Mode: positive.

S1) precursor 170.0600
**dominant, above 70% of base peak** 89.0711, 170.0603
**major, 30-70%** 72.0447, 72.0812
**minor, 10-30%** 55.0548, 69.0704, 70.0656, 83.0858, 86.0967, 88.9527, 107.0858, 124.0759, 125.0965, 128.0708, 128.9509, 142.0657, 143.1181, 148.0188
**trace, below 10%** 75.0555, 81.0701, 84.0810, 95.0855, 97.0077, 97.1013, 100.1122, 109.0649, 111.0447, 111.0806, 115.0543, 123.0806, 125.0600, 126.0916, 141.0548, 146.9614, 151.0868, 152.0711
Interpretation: Ion formula C11H8NO+; adduct and structure open. This ion alone may not settle the call. Some main peaks are unassigned, so the spectrum may be mixed. tR 1.1 min.

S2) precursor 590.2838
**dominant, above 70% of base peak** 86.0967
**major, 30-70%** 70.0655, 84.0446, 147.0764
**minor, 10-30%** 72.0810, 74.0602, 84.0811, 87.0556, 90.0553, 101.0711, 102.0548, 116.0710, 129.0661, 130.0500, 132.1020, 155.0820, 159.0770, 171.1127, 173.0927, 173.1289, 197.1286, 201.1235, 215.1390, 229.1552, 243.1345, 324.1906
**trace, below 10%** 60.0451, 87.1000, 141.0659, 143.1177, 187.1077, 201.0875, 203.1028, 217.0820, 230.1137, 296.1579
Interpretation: Small ions: 147.0764 C5H11N2O3+, 141.0659 C6H9N2O2+, 130.0500 C5H8NO3+, 129.0661 C5H9N2O2+, 116.0710 C5H10NO2+, 102.0548 C4H8NO2+, 101.0711 C4H9N2O+, 90.0553 C3H8NO2+, 87.0556 C3H7N2O+, 86.0967 C5H12N+, 84.0811 C5H10N+, 84.0446 C4H6NO+, 74.0602 C3H8NO+, 72.0810 C4H10N+, 70.0655 C4H8N+, 60.0451 C2H6NO+. Commonly read as 86.0967 (leucine or isoleucine immonium), 84.0446 (glutamate or glutamine fragment), 70.0655 (proline immonium), though other structures fit. tR 1.1 min.

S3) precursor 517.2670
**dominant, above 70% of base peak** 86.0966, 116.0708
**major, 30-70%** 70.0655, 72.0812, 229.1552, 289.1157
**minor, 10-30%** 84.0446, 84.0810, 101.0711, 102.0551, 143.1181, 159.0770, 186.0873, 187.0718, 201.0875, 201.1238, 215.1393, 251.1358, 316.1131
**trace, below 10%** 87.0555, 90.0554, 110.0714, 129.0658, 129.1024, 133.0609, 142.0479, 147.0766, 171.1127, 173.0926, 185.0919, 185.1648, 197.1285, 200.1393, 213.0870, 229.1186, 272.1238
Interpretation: Small ions: 147.0766 C5H11N2O3+, 129.0658 C5H9N2O2+, 116.0708 C5H10NO2+, 102.0551 C4H8NO2+, 101.0711 C4H9N2O+, 90.0554 C3H8NO2+, 87.0555 C3H7N2O+, 86.0966 C5H12N+, 84.0810 C5H10N+, 84.0446 C4H6NO+, 72.0812 C4H10N+, 70.0655 C4H8N+. Commonly read as 86.0966 (leucine or isoleucine immonium), 84.0446 (glutamate or glutamine fragment), 70.0655 (proline immonium), though other structures fit. tR 1.1 min.

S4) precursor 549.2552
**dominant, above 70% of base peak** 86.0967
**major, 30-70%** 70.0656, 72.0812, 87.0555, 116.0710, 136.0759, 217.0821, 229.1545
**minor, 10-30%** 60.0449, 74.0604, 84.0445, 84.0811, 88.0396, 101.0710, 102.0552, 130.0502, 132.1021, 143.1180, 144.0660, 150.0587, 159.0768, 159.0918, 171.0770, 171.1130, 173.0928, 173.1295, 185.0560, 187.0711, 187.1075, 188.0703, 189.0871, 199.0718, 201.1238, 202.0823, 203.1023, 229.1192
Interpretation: Small ions: 159.0918 C10H11N2+, 144.0660 C6H10NO3+, 130.0502 C5H8NO3+, 116.0710 C5H10NO2+, 102.0552 C4H8NO2+, 101.0710 C4H9N2O+, 88.0396 C3H6NO2+, 87.0555 C3H7N2O+, 86.0967 C5H12N+, 84.0811 C5H10N+, 84.0445 C4H6NO+, 74.0604 C3H8NO+, 72.0812 C4H10N+, 70.0656 C4H8N+, 60.0449 C2H6NO+. Commonly read as 86.0967 (leucine or isoleucine immonium), 84.0445 (glutamate or glutamine fragment), 70.0656 (proline immonium), though other structures fit. tR 1.1 min.

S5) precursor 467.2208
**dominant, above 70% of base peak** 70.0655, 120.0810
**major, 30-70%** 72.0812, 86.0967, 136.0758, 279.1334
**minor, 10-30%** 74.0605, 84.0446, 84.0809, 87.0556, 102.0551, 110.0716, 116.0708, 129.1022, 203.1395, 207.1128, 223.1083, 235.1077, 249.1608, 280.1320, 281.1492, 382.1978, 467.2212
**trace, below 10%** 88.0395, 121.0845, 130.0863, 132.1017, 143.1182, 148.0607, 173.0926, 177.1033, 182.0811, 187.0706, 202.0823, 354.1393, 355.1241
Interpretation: Small ions: 116.0708 C5H10NO2+, 102.0551 C4H8NO2+, 88.0395 C3H6NO2+, 87.0556 C3H7N2O+, 86.0967 C5H12N+, 84.0809 C5H10N+, 84.0446 C4H6NO+, 74.0605 C3H8NO+, 72.0812 C4H10N+, 70.0655 C4H8N+. Commonly read as 86.0967 (leucine or isoleucine immonium), 84.0809 (lysine or pipecolate immonium), 84.0446 (glutamate or glutamine fragment), though other structures fit. Formula candidates: C23H35N2O6S+ (93% of fragment height). tR 1.1 min.

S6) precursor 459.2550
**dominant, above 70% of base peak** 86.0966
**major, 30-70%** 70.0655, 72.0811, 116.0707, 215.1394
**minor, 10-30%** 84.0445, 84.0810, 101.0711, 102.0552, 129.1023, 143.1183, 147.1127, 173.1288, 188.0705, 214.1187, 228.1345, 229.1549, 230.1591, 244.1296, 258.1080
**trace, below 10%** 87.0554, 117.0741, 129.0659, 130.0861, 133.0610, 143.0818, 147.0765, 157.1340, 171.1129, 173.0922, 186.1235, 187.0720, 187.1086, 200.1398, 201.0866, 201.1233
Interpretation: Small ions: 173.0922 C7H13N2O3+, 157.1340 C8H17N2O+, 147.1127 C6H15N2O2+, 147.0765 C5H11N2O3+, 143.1183 C7H15N2O+, 143.0818 C6H11N2O2+, 129.0659 C5H9N2O2+, 116.0707 C5H10NO2+, 102.0552 C4H8NO2+, 101.0711 C4H9N2O+, 87.0554 C3H7N2O+, 86.0966 C5H12N+, 84.0810 C5H10N+, 84.0445 C4H6NO+, 72.0811 C4H10N+, 70.0655 C4H8N+. Commonly read as 86.0966 (leucine or isoleucine immonium), 70.0655 (proline immonium), though other structures fit. tR 1.1 min.

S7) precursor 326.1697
**dominant, above 70% of base peak** 326.1691 [C13H25N3NaO5+ precursor]
**major, 30-70%** 70.0655 [C4H8N+], 213.0849 [C7H14N2NaO4+ (loss of C6H11NO)], 213.1234 [C10H17N2O3+ (loss of C3H8NNaO2)]
**minor, 10-30%** 84.0810 [C5H10N+], 86.0966 [C5H12N+], 116.0707 [C5H10NO2+], 120.0810, 130.0864 [C6H12NO2+ (loss of C7H13N2NaO3)], 136.0757 [C8H10NO+ (loss of C5H15N2NaO4)], 148.0759 [C9H10NO+ (loss of C4H15N2NaO4)], 169.0587 [C5H10N2NaO3+ (loss of C8H15NO2)], 183.1494 [C10H19N2O+ (loss of C3H6NNaO4)], 211.1446 [C11H19N2O2+ (loss of C2H6NNaO3)], 282.1424 [C11H21N3NaO4+ (loss of C2H4O)]
**trace, below 10%** 60.0450 [C2H6NO+], 72.0812 [C4H10N+], 84.0447 [C4H6NO+], 89.0599 [C4H9O2+], 110.0715 [C5H8N3+], 121.0845, 126.0918 [C7H12NO+], 129.1021 [C6H13N2O+ (loss of C7H12NNaO4)], 140.0339 [C6H6NO3+ (loss of C7H19N2NaO2)], 142.0479 [C4H9NNaO3+ (loss of C9H16N2O2)], 154.0502 [C7H8NO3+ (loss of C6H17N2NaO2)], 154.0845 [C6H13NNaO2+ (loss of C7H12N2O3)], 166.0616 [C7H8N3O2+ (loss of C6H17NaO3)], 172.0964 [C8H14NO3+ (loss of C5H11N2NaO2)], 194.0813 [C10H12NO3+ (loss of C3H13N2NaO2)], 195.0738 [C7H12N2NaO3+ (loss of C6H13NO2)], 207.1127 [C11H15N2O2+ (loss of C2H10NNaO3)], 208.1170 [C8H18NO5+ (loss of C5H7N2Na)], 214.0893, 280.1181, 283.1463
Interpretation: C13H25N3NaO5+; most likely C13H25N3O5 as [M+Na]+. No structure assigned. Estimated probability 0.74. tR 1.1 min.

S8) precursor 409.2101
**dominant, above 70% of base peak** 86.0967 [C5H12N+], 120.0810, 136.0759 [C8H10NO+]
**major, 30-70%** 70.0655 [C4H8N+], 72.0812 [C4H10N+], 84.0446 [C4H6NO+], 182.0815 [C9H12NO3+], 183.1132 [C9H15N2O2+], 235.1080 [C12H15N2O3+ (loss of C7H14N2O3)], 249.1602 [C14H21N2O2+ (loss of C5H8N2O4)], 297.1160
**minor, 10-30%** 74.0604 [C3H8NO+], 83.0607 [C4H7N2+], 84.0810 [C5H10N+], 87.0556 [C3H7N2O+], 101.0712 [C4H9N2O+], 102.0550 [C4H8NO2+], 110.0716 [C5H8N3+], 116.0709 [C5H10NO2+], 129.1025 [C6H13N2O+], 130.0866 [C6H12NO2+], 148.0608 [C5H10NO4+], 165.0549 [C9H9O3+], 175.0873 [C10H11N2O+], 177.1026 [C10H13N2O+], 179.0343 [C9H7O4+], 182.1290 [C9H16N3O+], 200.1399 [C9H18N3O2+], 201.1242 [C9H17N2O3+], 226.0819 [C9H12N3O4+ (loss of C10H17NO2)], 228.1343 [C10H18N3O3+ (loss of C9H11NO3)], 230.1384 [C11H20NO4+ (loss of C8H9N3O2)], 325.1762 [C16H25N2O5+ (loss of C3H4N2O)], 409.2079 [C19H29N4O6+ precursor]
**trace, below 10%** 130.0500 [C5H8NO3+], 132.0772 [C4H10N3O2+]
Interpretation: C19H29N4O6+; most likely C19H28N4O6 as [M+H]+. No structure assigned. This scan alone may not settle the call. Estimated probability 0.71. tR 1.2 min.

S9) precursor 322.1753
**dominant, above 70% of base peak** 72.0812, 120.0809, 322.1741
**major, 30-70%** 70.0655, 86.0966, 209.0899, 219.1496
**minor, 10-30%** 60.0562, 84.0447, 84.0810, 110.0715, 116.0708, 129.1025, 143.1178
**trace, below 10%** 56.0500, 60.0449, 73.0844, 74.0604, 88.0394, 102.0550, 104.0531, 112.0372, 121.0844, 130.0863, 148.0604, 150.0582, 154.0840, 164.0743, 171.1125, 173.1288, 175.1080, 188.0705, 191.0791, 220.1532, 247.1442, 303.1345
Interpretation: Formula candidates: C16H24N3O4+ (80% of fragment height). Under C16H24N3O4+: peaks explained: 247.1442 C14H19N2O2+, 219.1496 C13H19N2O+, 188.0705 C11H10NO2+, 175.1080 C7H15N2O3+, 173.1288 C8H17N2O2+, 171.1125 C8H15N2O2+, 148.0604 C5H10NO4+, 143.1178 C7H15N2O+, 130.0863 C6H12NO2+, 129.1025 C6H13N2O+, 116.0708 C5H10NO2+, 110.0715 C5H8N3+, 102.0550 C4H8NO2+, 88.0394 C3H6NO2+, 86.0966 C5H12N+, 84.0810 C5H10N+, 84.0447 C4H6NO+, 74.0604 C3H8NO+, 72.0812 C4H10N+, 70.0655 C4H8N+, 60.0449 C2H6NO+, 56.0500 C3H6N+. tR 1.2 min.

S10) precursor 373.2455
**dominant, above 70% of base peak** 86.0966 [C5H12N+], 147.0766 [C5H11N2O3+]
**major, 30-70%** 130.0500 [C5H8NO3+]
**minor, 10-30%** 70.0655 [C4H8N+], 72.0811 [C4H10N+], 84.0446 [C4H6NO+], 84.0810 [C5H10N+], 199.1806 [C11H23N2O+ (loss of C6H10N2O4)], 260.1605 [C11H22N3O4+ (loss of C6H11NO)]
**trace, below 10%** 87.1000, 101.0712 [C4H9N2O+], 116.0707, 129.1022 [C6H13N2O+], 148.0806, 157.0976, 173.1289, 185.0925 [C8H13N2O3+ (loss of C9H20N2O2)], 185.1651 [C10H21N2O+ (loss of C7H12N2O4)], 200.1844, 227.0854, 227.1757 [C12H23N2O2+ (loss of C5H10N2O3)], 310.1581
Interpretation: Tentatively Ile-Ile-Gln, CCC(C)C(N)C(=O)NC(C(=O)NC(CCC(N)=O)C(=O)O)C(C)CC or a related isomer (C17H32N4O5, [M+H]+). Estimated probability 0.52. tR 1.1 min.
Chance of each structure for C17H32N4O5 [M+H]+: 12% Ile-Ile-Gln, CCC(C)C(N)C(=O)NC(C(=O)NC(CCC(N)=O)C(=O)O)C(C)CC; 4% Ile-Leu-Gln, CCC(C)C(N)C(=O)NC(CC(C)C)C(=O)NC(CCC(N)=O)C(=O)O; 3% Leu-Leu-Gln, CC(C)CC(N)C(=O)NC(CC(C)C)C(=O)NC(CCC(N)=O)C(=O)O; 81% not listed

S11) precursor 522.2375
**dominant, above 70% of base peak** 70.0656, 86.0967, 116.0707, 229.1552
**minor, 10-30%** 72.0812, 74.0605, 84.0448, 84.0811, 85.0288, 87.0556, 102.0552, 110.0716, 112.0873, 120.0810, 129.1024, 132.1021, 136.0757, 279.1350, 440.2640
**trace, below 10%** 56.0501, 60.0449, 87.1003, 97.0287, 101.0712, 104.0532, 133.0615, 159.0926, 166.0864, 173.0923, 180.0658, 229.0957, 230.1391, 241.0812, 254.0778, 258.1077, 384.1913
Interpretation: Small ions: 116.0707 C5H10NO2+, 102.0552 C4H8NO2+, 101.0712 C4H9N2O+, 87.0556 C3H7N2O+, 86.0967 C5H12N+, 85.0288 C4H5O2+, 84.0811 C5H10N+, 84.0448 C4H6NO+, 74.0605 C3H8NO+, 72.0812 C4H10N+, 70.0656 C4H8N+, 60.0449 C2H6NO+, 56.0501 C3H6N+. Commonly read as 86.0967 (leucine or isoleucine immonium), 84.0811 (lysine or pipecolate immonium), 84.0448 (glutamate or glutamine fragment), though other structures fit. tR 1.2 min.

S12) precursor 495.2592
**dominant, above 70% of base peak** 309.1805 [C16H25N2O4+ (loss of C6H10N4O3)]
**major, 30-70%** 70.0655 [C4H8N+], 72.0812 [C4H10N+], 86.0966 [C5H12N+], 120.0810
**minor, 10-30%** 84.0449 [C4H6NO+], 84.0810 [C5H10N+], 110.0714 [C5H8N3+], 136.0759 [C8H10NO+], 150.0915 [C9H12NO+], 164.1073 [C10H14NO+], 166.1231 [C10H16NO+], 229.1549 [C11H21N2O3+], 231.1707 [C11H23N2O3+], 263.1747 [C15H23N2O2+], 279.1331, 310.1833, 345.2024
**trace, below 10%** 60.0450 [C2H6NO+], 74.0603 [C3H8NO+], 81.0336 [C5H5O+], 96.0446 [C5H6NO+], 102.0550 [C4H8NO2+], 116.0707 [C5H10NO2+], 132.1020 [C6H14NO2+], 156.0770 [C6H10N3O2+], 182.1175 [C10H16NO2+], 186.1123, 187.1451 [C9H19N2O2+], 200.1272, 201.0874, 216.0981 [C8H14N3O4+], 249.1224, 327.1909 [C16H27N2O5+ (loss of C6H8N4O2)], 410.2343, 495.2532 [C22H35N6O7+ precursor]
Interpretation: Best ion formula, uncertain: C22H35N6O7+. This scan alone may not settle the call. Estimated probability 0.66. tR 1.2 min.

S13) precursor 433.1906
**dominant, above 70% of base peak** 86.0967 [C5H12N+], 102.0551 [C4H8NO2+]
**major, 30-70%** 84.0446 [C4H6NO+], 132.1021 [C6H14NO2+], 173.0559 [C6H9N2O4+], 187.0716 [C7H11N2O4+], 302.0977 [C11H16N3O7+ (loss of C6H13NO2)]
**minor, 10-30%** 70.0656 [C4H8N+], 72.0812 [C4H10N+], 74.0604 [C3H8NO+], 87.0555 [C3H7N2O+], 88.0395 [C3H6NO2+], 110.0714 [C5H8N3+], 127.0503 [C5H7N2O2+], 130.0501 [C5H8NO3+], 141.0660 [C6H9N2O2+], 145.0609 [C5H9N2O3+], 159.0768 [C6H11N2O3+], 197.1286 [C10H17N2O2+], 201.1235 [C9H17N2O3+], 203.1027 [C8H15N2O4+], 230.0778 [C8H12N3O5+], 243.1341 [C11H19N2O4+ (loss of C6H10N2O5)], 247.1289 [C10H19N2O5+ (loss of C7H10N2O4)], 263.1755 [C15H23N2O2+ (loss of C2H6N2O7)], 284.0866 [C11H14N3O6+ (loss of C6H15NO3)]
**trace, below 10%** 84.0810 [C5H10N+], 85.0398 [C3H5N2O+], 101.0711 [C4H9N2O+], 116.0708 [C5H10NO2+], 170.0454 [C7H8NO4+], 185.0561 [C7H9N2O4+], 187.1072 [C8H15N2O3+], 203.1396 [C9H19N2O3+], 229.1187 [C10H17N2O4+], 301.1130 [C11H17N4O6+ (loss of C6H12O3)]
Interpretation: C17H29N4O9+; most likely C17H28N4O9 as [M+H]+. No structure assigned. This scan alone may not settle the call. Estimated probability 0.76. tR 1.1 min.

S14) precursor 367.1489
**dominant, above 70% of base peak** 110.0714, 223.1556 [C13H21NO2+•]
**major, 30-70%** 70.0655 [C4H8N+], 72.0812 [C4H10N+], 86.0966 [C5H12N+], 116.0707 [C5H10NO2+], 120.0808, 144.0810 [C10H10N+], 178.1339, 188.0708 [C11H10NO2+ (loss of C6H13NO5)], 221.1286 [C12H17N2O2+ (loss of C5H6O5)], 229.0975 [C13H13N2O2+ (loss of C4H10O5)], 251.1503
**minor, 10-30%** 60.0450 [C2H6NO+], 84.0446 [C4H6NO+], 84.0810 [C5H10N+], 85.0285 [C4H5O2+], 130.0652 [C9H8N+], 132.0809 [C9H10N+], 136.0757 [C8H10NO+], 140.0684, 146.0602 [C9H8NO+], 156.0809 [C11H10N+], 166.0866 [C9H12NO2+], 202.0853 [C12H12NO2+ (loss of C5H11NO5)], 209.1399, 217.0971 [C12H13N2O2+ (loss of C5H10O5)], 223.1082 [C11H15N2O3+ (loss of C6H8O4)], 224.1594, 252.1534, 258.1131 [C15H16NO3+ (loss of C2H7NO4)], 268.1265, 276.1239 [C15H18NO4+ (loss of C2H5NO3)], 331.1297 [C17H19N2O5+ (loss of 2 H2O)], 332.1119 [C17H18NO6+ (loss of H2O + NH3)], 349.1401 [C17H21N2O6+ (loss of H2O)]
Interpretation: C17H23N2O7+; most likely C17H22N2O7 as [M+H]+. No structure assigned. Estimated probability 0.90. tR 1.1 min.
Chance of each structure for C17H22N2O7 [M+H]+: 10% Tryptophan 2-C-mannoside, NC(Cc1c(C2OC(CO)C(O)C(O)C2O)[nH]c2ccccc12)C(=O)O; 90% not listed

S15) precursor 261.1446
**dominant, above 70% of base peak** 86.0966 [C5H12N+ (loss of C6H9NO5)]
**major, 30-70%** 84.0446 [C4H6NO+ (loss of C7H15NO4)], 132.1020 [C6H14NO2+ (loss of C5H7NO3)], 144.0809 [C10H10N+ (loss of CH11NO5)], 159.0919 [C10H11N2+ (loss of CH10O5)], 245.0922
**minor, 10-30%** 130.0501 [C5H8NO3+ (loss of C6H13NO2)], 132.0810 [C9H10N+ (loss of C2H11NO5)], 170.0602, 198.1126 [C10H16NO3+ (loss of CH5NO2)], 203.0817, 244.1180 [C11H18NO5+ (loss of NH3)], 261.1467 [C11H21N2O5+ precursor]
**trace, below 10%** 70.0655, 72.0812, 74.0240, 84.0809 [C5H10N+ (loss of C6H11NO5)], 87.0999, 120.0808, 130.0654 [C9H8N+ (loss of C2H13NO5)], 133.1056
Interpretation: Tentatively gamma-Glutamylleucine, CC(C)CC(NC(=O)CCC(N)C(=O)O)C(=O)O or a related isomer (C11H20N2O5, [M+H]+). Estimated probability 0.52. tR 1.2 min.
Chance of each structure for C11H20N2O5 [M+H]+: 52% gamma-Glutamylleucine, CC(C)CC(NC(=O)CCC(N)C(=O)O)C(=O)O; 5% gamma-Glu-Ile, CCC(C)C(NC(=O)CCC(N)C(=O)O)C(=O)O; 43% not listed

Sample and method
Species: Mus musculus
Instrument: QExactive
Study design: Male DBA/2J mice were treated chronically with paroxetine, an SSRI antidepressant, or vehicle for two weeks. Fecal pellets were collected after 1 and 2 weeks to test how the drug changes the fecal metabolome, especially bile acids.
Preparation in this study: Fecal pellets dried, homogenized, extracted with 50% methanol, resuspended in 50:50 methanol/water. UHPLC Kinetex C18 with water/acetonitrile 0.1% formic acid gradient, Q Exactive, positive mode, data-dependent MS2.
Time: 2 weeks
Strain: DBA/2J
Material: feces
Project: Mouse Paroxetine administration
Repository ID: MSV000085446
